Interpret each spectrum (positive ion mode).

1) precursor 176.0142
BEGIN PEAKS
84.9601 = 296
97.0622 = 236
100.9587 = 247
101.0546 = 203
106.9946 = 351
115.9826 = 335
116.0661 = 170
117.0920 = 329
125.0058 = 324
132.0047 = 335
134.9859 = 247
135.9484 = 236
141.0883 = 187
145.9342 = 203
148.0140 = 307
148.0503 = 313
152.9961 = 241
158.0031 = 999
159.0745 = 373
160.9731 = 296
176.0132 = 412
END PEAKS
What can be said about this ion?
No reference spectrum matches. No confident formula. Losses from the precursor: H2O to 158.0031. tR 74 s.

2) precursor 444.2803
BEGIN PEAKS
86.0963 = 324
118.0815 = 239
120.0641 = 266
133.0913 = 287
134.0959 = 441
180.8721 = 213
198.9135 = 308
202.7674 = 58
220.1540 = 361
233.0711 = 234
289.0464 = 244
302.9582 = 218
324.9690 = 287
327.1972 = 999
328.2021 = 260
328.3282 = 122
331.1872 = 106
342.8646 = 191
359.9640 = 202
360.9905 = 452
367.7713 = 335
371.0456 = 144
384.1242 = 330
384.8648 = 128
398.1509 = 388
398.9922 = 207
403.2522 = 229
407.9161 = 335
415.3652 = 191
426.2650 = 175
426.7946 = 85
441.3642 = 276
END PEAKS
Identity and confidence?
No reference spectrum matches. No confident formula. Small ions: 120.0641 C4H10NO3+, 86.0963 C5H12N+. Commonly read as 86.0963 (leucine or isoleucine immonium), though other structures fit. tR 143 s.

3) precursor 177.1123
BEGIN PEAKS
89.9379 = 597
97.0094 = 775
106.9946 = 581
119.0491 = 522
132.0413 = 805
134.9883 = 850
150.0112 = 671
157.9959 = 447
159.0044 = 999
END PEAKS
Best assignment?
Tentative composition C8H17O4+. Possibly formed in the source. Much of the strong signal is not assigned to this ion. tR 158 s.

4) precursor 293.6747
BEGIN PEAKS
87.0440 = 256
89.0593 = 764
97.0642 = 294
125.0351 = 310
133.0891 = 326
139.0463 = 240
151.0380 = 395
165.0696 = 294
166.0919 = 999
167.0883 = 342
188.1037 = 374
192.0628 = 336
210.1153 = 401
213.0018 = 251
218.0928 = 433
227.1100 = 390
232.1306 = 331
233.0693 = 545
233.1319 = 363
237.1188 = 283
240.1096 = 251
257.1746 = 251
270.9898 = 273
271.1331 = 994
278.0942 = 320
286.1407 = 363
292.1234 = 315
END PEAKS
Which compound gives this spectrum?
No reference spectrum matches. No confident formula. Small ions: 89.0593 C4H9O2+, 87.0440 C4H7O2+. Commonly read as 89.0593 (polyethylene glycol unit), though other structures fit. tR 176 s.

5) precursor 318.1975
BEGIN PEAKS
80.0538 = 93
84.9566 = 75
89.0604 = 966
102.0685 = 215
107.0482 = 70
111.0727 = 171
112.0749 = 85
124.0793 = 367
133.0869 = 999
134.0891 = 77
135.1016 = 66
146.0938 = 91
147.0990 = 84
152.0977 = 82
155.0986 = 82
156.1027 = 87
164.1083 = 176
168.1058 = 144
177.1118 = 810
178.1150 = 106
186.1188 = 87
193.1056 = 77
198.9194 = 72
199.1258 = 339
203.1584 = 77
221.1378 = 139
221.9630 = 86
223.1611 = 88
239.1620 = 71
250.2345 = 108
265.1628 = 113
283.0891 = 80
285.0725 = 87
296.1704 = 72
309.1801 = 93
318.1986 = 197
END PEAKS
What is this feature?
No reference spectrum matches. No confident formula. Small ions: 156.1027 C8H14NO2+, 135.1016 C6H15O3+, 89.0604 C4H9O2+. Commonly read as 89.0604 (polyethylene glycol unit), though other structures fit. tR 185 s.

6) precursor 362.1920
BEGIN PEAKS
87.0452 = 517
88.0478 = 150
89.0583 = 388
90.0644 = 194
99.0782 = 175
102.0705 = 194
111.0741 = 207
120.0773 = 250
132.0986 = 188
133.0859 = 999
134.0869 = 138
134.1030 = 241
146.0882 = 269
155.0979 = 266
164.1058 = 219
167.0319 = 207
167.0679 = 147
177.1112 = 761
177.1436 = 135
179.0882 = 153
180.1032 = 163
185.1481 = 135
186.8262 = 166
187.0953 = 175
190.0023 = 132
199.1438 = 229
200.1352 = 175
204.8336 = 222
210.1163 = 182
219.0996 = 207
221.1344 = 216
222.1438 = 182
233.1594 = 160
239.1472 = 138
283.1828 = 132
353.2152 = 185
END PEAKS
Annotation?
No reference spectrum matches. No confident formula. Small ions: 89.0583 C4H9O2+, 87.0452 C4H7O2+. Commonly read as 89.0583 (polyethylene glycol unit), though other structures fit. tR 191 s.

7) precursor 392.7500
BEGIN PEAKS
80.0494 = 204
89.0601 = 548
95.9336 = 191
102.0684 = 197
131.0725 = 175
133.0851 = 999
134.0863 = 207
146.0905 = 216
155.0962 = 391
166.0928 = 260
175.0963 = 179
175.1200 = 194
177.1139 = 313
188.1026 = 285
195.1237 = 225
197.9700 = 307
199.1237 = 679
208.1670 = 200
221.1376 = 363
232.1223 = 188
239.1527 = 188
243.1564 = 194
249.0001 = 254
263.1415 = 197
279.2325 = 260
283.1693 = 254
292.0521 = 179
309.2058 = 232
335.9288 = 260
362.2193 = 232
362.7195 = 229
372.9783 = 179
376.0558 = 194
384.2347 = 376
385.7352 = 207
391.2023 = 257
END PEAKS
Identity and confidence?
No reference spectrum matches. No confident formula. Small ions: 89.0601 C4H9O2+, 80.0494 C5H6N+. Commonly read as 89.0601 (polyethylene glycol unit), though other structures fit. tR 196 s.

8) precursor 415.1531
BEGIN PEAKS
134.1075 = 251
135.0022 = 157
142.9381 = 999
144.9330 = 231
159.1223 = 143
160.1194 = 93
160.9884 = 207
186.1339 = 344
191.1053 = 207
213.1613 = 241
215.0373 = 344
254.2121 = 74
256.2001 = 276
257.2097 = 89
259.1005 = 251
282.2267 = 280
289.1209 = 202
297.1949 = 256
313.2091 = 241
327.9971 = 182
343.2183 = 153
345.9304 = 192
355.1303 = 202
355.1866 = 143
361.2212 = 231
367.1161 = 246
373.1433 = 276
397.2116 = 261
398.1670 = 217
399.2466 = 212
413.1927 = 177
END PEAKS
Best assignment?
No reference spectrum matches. No confident formula. Losses from the precursor: C2H2O to 373.1433, C2H4O2 to 355.1303. tR 232 s.

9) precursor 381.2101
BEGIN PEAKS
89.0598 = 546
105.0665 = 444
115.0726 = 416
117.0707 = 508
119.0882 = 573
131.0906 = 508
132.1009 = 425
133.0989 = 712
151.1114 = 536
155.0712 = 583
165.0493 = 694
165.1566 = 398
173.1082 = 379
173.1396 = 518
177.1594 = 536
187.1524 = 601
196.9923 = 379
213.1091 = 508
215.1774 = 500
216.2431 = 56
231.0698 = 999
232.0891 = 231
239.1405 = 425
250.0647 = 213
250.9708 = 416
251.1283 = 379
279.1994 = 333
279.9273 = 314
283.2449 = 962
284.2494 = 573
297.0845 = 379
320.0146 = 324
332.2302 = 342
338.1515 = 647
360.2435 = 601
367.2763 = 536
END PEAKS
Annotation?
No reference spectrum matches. No confident formula. Small ions: 117.0707 C9H9+, 89.0598 C4H9O2+. Commonly read as 89.0598 (polyethylene glycol unit), though other structures fit. tR 263 s.

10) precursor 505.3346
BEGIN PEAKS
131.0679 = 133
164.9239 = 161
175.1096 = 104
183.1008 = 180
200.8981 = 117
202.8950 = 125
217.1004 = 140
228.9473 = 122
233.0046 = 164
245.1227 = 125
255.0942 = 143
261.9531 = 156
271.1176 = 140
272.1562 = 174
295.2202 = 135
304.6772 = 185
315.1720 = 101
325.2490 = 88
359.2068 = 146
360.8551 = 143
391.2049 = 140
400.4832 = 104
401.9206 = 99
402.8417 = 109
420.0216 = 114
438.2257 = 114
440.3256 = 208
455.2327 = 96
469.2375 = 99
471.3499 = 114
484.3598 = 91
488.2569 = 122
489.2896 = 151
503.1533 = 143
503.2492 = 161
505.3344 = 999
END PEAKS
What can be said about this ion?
Tentative composition C24H50NaO9+. This ion alone may not settle the call. Much of the strong signal is not assigned to this ion. tR 268 s.

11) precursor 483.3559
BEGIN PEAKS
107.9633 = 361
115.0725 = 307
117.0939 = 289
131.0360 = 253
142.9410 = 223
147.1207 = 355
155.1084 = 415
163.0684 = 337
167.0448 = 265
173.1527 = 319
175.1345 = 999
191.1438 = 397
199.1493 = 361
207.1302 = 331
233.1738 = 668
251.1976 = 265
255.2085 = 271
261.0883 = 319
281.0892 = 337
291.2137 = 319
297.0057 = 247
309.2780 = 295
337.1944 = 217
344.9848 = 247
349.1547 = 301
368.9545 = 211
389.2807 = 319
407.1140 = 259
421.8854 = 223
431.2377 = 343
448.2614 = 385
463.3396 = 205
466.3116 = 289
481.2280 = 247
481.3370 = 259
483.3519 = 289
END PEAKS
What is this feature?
Tentative composition C24H51O9+. Much of the strong signal is not assigned to this ion. tR 270 s.

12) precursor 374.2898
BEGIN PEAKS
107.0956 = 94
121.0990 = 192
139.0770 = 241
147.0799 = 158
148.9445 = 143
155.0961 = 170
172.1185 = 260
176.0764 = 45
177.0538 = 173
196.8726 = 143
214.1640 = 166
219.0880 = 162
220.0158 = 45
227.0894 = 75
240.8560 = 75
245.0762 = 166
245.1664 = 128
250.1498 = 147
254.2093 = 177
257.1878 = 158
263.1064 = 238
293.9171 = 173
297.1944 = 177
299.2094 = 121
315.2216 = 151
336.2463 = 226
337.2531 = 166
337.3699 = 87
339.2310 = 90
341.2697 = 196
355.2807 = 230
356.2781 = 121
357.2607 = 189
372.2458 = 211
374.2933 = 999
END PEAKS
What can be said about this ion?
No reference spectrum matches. No confident formula. Losses from the precursor: NH3 to 357.2607, H2O to 356.2781. tR 285 s.

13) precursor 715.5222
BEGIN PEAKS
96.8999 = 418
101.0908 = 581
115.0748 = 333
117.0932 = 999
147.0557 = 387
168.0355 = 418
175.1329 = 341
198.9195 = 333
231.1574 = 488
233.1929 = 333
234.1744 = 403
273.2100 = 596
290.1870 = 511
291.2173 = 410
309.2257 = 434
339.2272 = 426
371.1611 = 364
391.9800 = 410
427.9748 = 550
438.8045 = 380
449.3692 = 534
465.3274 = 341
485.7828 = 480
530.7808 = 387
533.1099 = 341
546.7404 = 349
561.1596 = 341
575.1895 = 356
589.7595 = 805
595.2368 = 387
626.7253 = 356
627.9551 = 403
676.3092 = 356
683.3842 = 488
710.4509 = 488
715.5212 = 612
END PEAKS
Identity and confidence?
Tentative composition C36H75O13+. A better scan would help confirm this. Much of the strong signal is not assigned to this ion. tR 343 s.

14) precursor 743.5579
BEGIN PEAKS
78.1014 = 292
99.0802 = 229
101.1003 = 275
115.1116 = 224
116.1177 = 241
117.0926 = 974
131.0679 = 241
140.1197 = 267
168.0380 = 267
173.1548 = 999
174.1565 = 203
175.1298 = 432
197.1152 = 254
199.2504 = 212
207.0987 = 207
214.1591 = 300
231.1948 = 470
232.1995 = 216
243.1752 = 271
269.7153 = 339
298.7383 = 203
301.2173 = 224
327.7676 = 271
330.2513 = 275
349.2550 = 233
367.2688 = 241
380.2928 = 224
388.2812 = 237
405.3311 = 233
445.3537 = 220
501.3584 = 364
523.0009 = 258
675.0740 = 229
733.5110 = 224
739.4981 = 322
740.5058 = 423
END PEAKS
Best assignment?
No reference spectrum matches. No confident formula. Small ions: 173.1548 C10H21O2+, 116.1177 C5H14N3+. tR 345 s.

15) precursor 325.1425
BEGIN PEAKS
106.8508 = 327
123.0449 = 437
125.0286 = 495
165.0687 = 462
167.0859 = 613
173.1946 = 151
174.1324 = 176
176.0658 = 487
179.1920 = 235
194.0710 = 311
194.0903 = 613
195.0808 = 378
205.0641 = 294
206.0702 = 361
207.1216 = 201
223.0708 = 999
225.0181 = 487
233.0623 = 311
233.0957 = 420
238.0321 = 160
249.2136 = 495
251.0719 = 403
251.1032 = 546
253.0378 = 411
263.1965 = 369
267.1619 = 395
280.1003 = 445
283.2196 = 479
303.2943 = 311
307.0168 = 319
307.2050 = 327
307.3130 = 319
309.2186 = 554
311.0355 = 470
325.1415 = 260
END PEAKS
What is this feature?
Tentative composition C20H21O4+. This ion alone may not settle the call. Much of the strong signal is not assigned to this ion. tR 366 s.

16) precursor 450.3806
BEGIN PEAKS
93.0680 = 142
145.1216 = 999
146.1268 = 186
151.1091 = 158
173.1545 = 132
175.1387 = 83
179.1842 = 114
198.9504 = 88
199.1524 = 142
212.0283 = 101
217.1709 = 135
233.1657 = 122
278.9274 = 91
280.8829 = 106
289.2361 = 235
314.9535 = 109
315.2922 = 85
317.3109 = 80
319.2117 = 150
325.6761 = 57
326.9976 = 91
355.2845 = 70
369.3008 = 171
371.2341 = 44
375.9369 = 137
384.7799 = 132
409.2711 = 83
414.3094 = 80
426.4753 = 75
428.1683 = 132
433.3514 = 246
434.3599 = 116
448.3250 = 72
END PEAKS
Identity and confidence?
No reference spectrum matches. Tentative formulas, best first: C24H52NO6+ 0.18. Losses from the precursor: NH3 to 433.3514. tR 393 s.

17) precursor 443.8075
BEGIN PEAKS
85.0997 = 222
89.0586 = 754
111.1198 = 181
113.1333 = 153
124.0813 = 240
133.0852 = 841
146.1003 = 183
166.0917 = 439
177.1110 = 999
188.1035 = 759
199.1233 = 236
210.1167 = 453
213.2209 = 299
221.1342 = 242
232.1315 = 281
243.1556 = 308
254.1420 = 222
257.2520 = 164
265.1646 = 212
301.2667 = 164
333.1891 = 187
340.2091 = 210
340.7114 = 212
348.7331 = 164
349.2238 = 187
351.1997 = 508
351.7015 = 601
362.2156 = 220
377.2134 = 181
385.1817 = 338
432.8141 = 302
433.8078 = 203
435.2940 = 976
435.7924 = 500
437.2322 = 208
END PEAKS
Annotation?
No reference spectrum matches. No confident formula. Small ions: 113.1333 C8H17+, 89.0586 C4H9O2+, 85.0997 C6H13+. Commonly read as 89.0586 (polyethylene glycol unit), though other structures fit. tR 401 s.

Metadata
Sample origin: Homo sapiens
Mass spectrometer: maXis
Sample metadata: treatment: common beauty products applied; material: skin swab, Armpit; method: C18 positive ESI, maXis Q-TOF; clinical group: healthy; time: week 6
Study: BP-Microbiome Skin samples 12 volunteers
